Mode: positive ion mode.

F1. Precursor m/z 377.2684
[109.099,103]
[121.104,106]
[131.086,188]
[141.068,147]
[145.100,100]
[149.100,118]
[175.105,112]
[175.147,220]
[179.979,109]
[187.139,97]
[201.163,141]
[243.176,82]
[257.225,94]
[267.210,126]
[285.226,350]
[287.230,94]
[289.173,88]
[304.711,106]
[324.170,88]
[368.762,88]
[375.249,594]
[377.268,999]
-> Tentative composition C23H37O4+. Observed at 560 s.

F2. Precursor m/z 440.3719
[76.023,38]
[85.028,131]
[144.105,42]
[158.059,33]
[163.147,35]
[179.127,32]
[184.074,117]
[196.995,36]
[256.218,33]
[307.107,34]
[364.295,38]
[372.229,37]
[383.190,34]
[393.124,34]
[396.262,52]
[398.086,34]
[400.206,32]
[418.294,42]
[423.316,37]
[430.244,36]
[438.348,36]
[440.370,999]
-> Small ions: 85.028 C4H5O2+. Observed at 561 s.

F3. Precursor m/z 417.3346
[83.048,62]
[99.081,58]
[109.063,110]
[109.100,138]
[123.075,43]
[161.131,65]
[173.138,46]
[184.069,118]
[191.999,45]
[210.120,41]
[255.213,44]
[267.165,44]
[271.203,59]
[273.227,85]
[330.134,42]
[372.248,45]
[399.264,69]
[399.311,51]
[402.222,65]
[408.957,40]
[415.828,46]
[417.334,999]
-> Tentative composition C27H45O3+. Observed at 562 s.

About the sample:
Sample origin: Mus musculus
Instrument: Bruker impact HD (Q-TOF)
Study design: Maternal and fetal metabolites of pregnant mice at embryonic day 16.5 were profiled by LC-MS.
Time: embryonic day 16.5
Dataset: Maternal and fetal metabolites GF/SPF E16.5 (mouse)
Keywords: Fetomaternal, Germ-Free, Pregnancy, Microbiome
Accession: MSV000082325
